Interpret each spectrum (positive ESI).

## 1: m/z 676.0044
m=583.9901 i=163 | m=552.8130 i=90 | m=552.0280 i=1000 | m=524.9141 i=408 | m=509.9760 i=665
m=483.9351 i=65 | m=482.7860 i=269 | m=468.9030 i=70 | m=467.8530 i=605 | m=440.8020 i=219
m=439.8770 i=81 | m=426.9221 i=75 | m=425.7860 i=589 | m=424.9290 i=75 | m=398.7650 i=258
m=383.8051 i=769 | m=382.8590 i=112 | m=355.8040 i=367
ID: Reads as inorganic or metal-containing ion. tR 30.0 min.

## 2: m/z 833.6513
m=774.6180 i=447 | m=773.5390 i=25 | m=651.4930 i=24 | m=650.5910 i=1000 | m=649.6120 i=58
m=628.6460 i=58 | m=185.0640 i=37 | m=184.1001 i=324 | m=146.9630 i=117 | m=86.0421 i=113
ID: Ion formula C47H91N2NaO6P+; adduct and structure open. This scan alone may not settle the call. tR 30.0 min.

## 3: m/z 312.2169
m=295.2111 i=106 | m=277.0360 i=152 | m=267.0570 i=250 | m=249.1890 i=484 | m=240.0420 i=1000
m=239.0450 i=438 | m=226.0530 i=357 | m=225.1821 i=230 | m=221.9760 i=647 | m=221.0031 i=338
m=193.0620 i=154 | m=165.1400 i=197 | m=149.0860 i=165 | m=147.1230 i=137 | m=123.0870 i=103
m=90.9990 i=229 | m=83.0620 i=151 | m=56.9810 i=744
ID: Tentative composition C17H30NO4+. Much of the strong signal is not assigned to this ion. tR 30.0 min.

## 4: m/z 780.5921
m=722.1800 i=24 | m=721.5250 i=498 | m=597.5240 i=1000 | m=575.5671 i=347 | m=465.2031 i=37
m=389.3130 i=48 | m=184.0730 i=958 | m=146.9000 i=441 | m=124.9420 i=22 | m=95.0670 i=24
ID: Tentative composition C45H83NO7P+. This scan alone may not settle the call. tR 30.0 min.

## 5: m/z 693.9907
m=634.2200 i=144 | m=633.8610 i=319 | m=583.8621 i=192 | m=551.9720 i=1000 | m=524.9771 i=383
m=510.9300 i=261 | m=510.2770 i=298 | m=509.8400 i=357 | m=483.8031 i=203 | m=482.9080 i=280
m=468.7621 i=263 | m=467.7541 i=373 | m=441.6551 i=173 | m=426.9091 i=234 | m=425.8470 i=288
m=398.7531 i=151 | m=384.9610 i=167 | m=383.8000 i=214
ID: Reads as inorganic or metal-containing ion. tR 30.0 min.

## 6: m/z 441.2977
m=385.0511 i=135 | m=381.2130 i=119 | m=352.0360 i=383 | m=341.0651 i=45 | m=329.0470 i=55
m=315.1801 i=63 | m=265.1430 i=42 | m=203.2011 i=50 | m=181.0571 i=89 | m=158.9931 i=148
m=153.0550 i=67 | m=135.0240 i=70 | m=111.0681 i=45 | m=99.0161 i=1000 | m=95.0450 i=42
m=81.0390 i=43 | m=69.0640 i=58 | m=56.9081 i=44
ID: Peaks explained: 265.1430 C15H21O4+, 153.0550 C8H9O3+. Tentative composition C26H42NaO4+. Much of the strong signal is not assigned to this ion. tR 30.0 min.

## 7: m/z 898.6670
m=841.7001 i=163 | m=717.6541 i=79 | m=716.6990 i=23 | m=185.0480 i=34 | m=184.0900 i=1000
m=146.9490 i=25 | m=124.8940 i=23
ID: Tentative composition C52H94NNaO7P+. Another ion of the same compound would help confirm this. tR 30.0 min.

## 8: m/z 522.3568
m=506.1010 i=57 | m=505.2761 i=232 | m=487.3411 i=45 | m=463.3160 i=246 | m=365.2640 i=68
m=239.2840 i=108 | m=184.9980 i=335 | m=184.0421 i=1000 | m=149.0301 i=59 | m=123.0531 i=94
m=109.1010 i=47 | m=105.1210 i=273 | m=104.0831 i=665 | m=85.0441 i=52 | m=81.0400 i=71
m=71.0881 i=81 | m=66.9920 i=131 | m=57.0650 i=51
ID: Ion formula C26H53NO7P+; adduct and structure open. This scan alone may not settle the call. tR 30.0 min.

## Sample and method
Species: Homo sapiens
MS platform: Orbitrap Eclipse
Method: MS/MS in quadrupole linear ion trap
Material: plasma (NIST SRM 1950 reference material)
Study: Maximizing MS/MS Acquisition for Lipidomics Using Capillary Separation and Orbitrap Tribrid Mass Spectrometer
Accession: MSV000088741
